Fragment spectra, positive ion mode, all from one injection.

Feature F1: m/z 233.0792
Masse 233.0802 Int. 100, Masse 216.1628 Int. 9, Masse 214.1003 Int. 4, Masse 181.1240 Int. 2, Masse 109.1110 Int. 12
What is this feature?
Best ion formula, uncertain: C11H14NaO4+. A better scan would help confirm this. Eluted at 8.6 min.

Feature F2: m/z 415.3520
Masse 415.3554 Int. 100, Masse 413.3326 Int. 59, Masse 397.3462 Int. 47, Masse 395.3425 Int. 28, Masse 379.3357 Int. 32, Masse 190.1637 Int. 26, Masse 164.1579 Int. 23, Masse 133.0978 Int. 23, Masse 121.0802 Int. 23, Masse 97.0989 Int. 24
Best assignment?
Best ion formula, uncertain: C28H47O2+. A better scan would help confirm this. Much of the strong signal is not assigned to this ion. Eluted at 8.6 min.

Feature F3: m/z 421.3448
Masse 421.3455 Int. 100 C30H45O+ (precursor), Masse 337.2542 Int. 14 C24H33O+, Masse 239.1534 Int. 11, Masse 217.1599 Int. 90 C15H21O+, Masse 191.1749 Int. 12, Masse 180.9924 Int. 14, Masse 175.1422 Int. 14, Masse 173.1282 Int. 23, Masse 159.1233 Int. 12, Masse 121.1025 Int. 9 C9H13+
What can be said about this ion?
Best ion formula, uncertain: C30H45O+. A better scan would help confirm this. (p = 0.81). Eluted at 8.7 min.

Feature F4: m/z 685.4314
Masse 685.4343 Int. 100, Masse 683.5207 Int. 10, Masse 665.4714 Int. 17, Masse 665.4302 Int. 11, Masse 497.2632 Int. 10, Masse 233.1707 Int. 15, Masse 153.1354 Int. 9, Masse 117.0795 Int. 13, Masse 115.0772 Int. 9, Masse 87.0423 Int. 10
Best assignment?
Ion formula C42H63NaO4P+; adduct and structure open. Another ion of the same compound would help confirm this. Eluted at 8.7 min.

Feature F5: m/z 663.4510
Masse 663.4565 Int. 100, Masse 607.3925 Int. 44 C38H56O4P+, Masse 552.3184 Int. 21, Masse 551.3238 Int. 43 C34H48O4P+, Masse 495.2659 Int. 73 C30H40O4P+, Masse 440.2024 Int. 24, Masse 439.2016 Int. 35 C26H32O4P+, Masse 383.1468 Int. 30, Masse 383.1075 Int. 23, Masse 327.0835 Int. 57
What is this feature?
[M+H]+ of C42H63O4P, probably Tris(2,4-di-tert-butylphenyl)phosphate, CC(C)(C)c1ccc(OP(=O)(Oc2ccc(C(C)(C)C)cc2C(C)(C)C)Oc2ccc(C(C)(C)C)cc2C(C)(C)C)c(C(C)(C)C)c1. Class: Organic phosphoric acids and derivatives. (p = 0.78). Eluted at 8.7 min.
Ranked candidates for C42H63O4P [M+H]+: Tris(2,4-di-tert-butylphenyl)phosphate, CC(C)(C)c1ccc(OP(=O)(Oc2ccc(C(C)(C)C)cc2C(C)(C)C)Oc2ccc(C(C)(C)C)cc2C(C)(C)C)c(C(C)(C)C)c1 (0.78) | none of these (0.22)

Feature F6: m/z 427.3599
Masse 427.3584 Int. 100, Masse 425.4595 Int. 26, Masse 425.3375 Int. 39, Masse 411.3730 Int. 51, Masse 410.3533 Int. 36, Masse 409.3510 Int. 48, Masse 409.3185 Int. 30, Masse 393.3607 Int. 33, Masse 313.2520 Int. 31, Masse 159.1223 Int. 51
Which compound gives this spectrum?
Best ion formula, uncertain: C29H47O2+. A better scan would help confirm this. Much of the strong signal is not assigned to this ion. Eluted at 8.7 min.

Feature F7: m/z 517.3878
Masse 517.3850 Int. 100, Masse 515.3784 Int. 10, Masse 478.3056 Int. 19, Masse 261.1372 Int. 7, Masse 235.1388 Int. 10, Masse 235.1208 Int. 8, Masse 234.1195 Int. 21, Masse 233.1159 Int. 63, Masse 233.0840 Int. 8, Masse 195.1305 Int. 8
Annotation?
Best ion formula, uncertain: C30H54NaO5+. A better scan would help confirm this. Eluted at 8.8 min.

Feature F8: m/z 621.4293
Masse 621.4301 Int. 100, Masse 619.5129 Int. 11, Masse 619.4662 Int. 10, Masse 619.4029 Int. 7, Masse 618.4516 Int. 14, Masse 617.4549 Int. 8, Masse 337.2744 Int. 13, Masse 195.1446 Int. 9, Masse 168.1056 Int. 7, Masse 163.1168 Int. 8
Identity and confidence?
Ion formula C34H62NaO8+; adduct and structure open. Another ion of the same compound would help confirm this. Eluted at 8.8 min.

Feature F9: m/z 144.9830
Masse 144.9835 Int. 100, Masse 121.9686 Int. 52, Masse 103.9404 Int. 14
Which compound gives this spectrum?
Ion formula C5H2N2NaS+; adduct and structure open. A better scan would help confirm this. Eluted at 8.9 min.

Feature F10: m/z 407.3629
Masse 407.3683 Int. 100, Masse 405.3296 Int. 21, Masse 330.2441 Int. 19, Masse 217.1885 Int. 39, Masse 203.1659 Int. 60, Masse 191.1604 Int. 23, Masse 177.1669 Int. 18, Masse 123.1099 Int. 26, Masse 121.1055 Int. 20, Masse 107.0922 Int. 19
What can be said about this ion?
Best ion formula, uncertain: C30H47+. A better scan would help confirm this. Much of the strong signal is not assigned to this ion. Eluted at 8.9 min.

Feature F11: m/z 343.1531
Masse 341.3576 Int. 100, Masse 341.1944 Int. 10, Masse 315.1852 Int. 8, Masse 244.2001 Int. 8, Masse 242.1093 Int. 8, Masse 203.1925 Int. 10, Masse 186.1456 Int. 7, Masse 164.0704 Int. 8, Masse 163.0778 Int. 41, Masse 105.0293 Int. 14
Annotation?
Ion formula C20H23O5+; adduct and structure open. A better scan would help confirm this. Much of the strong signal is not assigned to this ion. Eluted at 8.9 min.

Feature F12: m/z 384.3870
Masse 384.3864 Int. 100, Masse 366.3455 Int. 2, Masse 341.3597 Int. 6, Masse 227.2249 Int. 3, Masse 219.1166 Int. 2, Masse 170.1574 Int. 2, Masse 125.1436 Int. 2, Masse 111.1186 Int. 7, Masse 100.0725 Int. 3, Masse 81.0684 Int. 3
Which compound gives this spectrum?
Best ion formula, uncertain: C24H50NO2+. A better scan would help confirm this. Eluted at 8.9 min.

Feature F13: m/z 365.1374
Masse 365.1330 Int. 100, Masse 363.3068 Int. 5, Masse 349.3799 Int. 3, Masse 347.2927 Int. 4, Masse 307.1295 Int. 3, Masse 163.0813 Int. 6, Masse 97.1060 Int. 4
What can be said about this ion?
Best ion formula, uncertain: C20H22NaO5+. Another ion of the same compound would help confirm this. Eluted at 9.0 min.

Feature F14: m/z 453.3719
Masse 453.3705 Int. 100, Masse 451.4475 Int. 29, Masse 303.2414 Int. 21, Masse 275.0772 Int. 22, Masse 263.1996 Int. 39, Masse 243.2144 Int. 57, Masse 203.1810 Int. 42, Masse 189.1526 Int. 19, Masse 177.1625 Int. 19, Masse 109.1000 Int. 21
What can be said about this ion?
Ion formula C31H49O2+; adduct and structure open. A better scan would help confirm this. Much of the strong signal is not assigned to this ion. Eluted at 9.0 min.

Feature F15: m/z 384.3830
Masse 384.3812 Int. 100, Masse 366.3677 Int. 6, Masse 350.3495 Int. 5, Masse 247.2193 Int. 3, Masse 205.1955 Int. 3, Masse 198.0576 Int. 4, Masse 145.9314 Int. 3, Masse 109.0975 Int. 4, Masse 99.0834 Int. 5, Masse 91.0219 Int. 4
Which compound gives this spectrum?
Best ion formula, uncertain: C24H50NO2+. A better scan would help confirm this. Eluted at 9.0 min.

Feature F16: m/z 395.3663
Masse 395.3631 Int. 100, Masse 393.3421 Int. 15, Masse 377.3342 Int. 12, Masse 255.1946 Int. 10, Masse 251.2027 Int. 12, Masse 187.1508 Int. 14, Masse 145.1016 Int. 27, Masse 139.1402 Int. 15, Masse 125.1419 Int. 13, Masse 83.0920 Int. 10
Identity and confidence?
Best ion formula, uncertain: C29H47+. A better scan would help confirm this. Eluted at 9.0 min.

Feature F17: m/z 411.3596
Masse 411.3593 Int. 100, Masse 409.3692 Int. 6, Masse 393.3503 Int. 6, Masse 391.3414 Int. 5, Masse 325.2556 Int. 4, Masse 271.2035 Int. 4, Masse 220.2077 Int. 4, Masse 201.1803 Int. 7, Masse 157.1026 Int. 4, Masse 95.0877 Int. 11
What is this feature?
Best ion formula, uncertain: C29H47O+. A better scan would help confirm this. Eluted at 9.1 min.

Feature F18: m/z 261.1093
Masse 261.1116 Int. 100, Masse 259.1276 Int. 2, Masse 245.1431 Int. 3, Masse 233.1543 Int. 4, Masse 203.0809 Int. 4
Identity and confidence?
Ion formula C13H18NaO4+; adduct and structure open. Another ion of the same compound would help confirm this. Eluted at 9.1 min.

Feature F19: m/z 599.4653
Masse 599.4583 Int. 7, Masse 413.3615 Int. 7 C25H49O4+, Masse 412.3646 Int. 48, Masse 411.3601 Int. 100 C29H47O+, Masse 318.1800 Int. 7, Masse 317.1713 Int. 39, Masse 296.1913 Int. 5, Masse 295.1920 Int. 22 C17H27O4+, Masse 195.1118 Int. 6, Masse 183.0927 Int. 7
Annotation?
Best ion formula, uncertain: C38H63O5+. A better scan would help confirm this. (p = 0.72). Eluted at 9.2 min.
Ranked candidates for C38H62O5 [M+H]+: CCC(CCC(C)C1CCC2C3C(=O)C=C4CC(OC(=O)CCCCCCCC(=O)O)CCC4(C)C3CCC12C)C(C)C (in silico) (0.10) | none of these (0.90)

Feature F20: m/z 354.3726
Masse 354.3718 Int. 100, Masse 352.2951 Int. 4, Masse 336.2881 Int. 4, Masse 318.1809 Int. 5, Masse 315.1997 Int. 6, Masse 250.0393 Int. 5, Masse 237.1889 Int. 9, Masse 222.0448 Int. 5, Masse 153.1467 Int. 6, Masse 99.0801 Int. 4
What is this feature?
Best ion formula, uncertain: C23H48NO+. A better scan would help confirm this. Eluted at 9.2 min.

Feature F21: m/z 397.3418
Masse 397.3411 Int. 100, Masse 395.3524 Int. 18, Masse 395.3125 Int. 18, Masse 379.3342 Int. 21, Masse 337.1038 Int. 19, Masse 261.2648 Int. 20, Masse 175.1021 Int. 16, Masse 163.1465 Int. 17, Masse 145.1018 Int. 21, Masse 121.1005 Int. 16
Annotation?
Mass differences fit H2O to 379.3342. Small ions: 145.1018 C11H13+. Eluted at 9.4 min.

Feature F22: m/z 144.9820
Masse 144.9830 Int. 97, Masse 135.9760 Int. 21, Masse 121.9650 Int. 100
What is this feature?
Best ion formula, uncertain: C2H7ClO3P+. Much of the strong signal is not assigned to this ion. Eluted at 9.4 min.

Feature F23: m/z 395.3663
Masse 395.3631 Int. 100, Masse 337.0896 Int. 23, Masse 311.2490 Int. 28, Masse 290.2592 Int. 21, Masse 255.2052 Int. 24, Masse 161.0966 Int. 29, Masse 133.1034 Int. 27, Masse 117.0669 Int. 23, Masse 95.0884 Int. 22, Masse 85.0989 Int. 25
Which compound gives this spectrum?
Best ion formula, uncertain: C29H47+. A better scan would help confirm this. Much of the strong signal is not assigned to this ion. Eluted at 9.4 min.

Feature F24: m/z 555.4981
Masse 539.5090 Int. 15, Masse 538.4904 Int. 17, Masse 537.4871 Int. 31 C34H65O4+, Masse 299.2556 Int. 100 C18H35O3+, Masse 293.2060 Int. 14, Masse 281.2463 Int. 40 C18H33O2+, Masse 265.2493 Int. 12, Masse 245.1841 Int. 20, Masse 239.2454 Int. 12, Masse 97.1050 Int. 11
Annotation?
Ion C34H67O5+, likely [M+H]+ of C34H66O5; structure open. Class: Glycerolipids. (p = 0.75). Eluted at 9.4 min.

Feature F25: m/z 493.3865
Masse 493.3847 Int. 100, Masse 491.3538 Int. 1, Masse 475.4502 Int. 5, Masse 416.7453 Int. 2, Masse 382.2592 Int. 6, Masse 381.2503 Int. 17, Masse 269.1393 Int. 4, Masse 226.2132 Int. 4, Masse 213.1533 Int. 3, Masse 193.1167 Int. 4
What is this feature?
Best ion formula, uncertain: C28H54NaO5+. A better scan would help confirm this. Eluted at 9.4 min.

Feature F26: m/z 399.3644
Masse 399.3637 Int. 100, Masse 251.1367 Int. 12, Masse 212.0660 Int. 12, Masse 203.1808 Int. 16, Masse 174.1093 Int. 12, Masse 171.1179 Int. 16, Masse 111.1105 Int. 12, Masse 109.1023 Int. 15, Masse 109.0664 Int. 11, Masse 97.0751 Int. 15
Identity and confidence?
Small ions: 109.1023 C8H13+, 109.0664 C7H9O+. Eluted at 9.6 min.

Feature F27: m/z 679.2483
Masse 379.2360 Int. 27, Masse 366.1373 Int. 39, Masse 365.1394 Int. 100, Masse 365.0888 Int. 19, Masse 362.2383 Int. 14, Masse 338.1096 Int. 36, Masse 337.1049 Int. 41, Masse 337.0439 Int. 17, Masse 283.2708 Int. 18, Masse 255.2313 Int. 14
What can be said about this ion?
No annotation. Eluted at 9.6 min.

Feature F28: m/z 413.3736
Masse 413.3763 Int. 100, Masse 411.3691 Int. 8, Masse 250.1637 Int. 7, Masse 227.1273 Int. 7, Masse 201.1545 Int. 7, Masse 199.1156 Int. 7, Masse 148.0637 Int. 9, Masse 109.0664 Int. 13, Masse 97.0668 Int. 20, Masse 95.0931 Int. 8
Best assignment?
Best ion formula, uncertain: C29H49O+. A better scan would help confirm this. Eluted at 9.8 min.

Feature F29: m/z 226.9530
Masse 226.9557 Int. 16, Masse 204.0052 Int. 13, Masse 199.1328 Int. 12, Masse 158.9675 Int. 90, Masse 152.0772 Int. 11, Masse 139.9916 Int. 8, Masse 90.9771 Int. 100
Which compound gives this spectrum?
Reads as salt cluster ion (C3HO4F3Na3+). A better scan would help confirm this. (p = 0.94). Eluted at 9.9 min.

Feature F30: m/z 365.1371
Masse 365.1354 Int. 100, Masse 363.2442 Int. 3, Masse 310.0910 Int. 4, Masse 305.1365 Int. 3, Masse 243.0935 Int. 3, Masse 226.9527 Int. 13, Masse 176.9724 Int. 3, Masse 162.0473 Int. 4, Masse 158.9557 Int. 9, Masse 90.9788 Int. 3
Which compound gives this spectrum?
Best ion formula, uncertain: C20H22NaO5+. Another ion of the same compound would help confirm this. Eluted at 9.9 min.

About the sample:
Source: Homo sapiens
Mass spectrometer: maXis
Study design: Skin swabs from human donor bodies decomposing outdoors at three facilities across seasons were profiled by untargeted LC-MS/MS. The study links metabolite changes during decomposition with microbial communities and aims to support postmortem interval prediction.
Extract: 80% methanol
Method: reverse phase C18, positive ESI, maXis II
Clinical group: deceased
Treatment: decomposition of donor body outdoors
Material: skin swab
Study: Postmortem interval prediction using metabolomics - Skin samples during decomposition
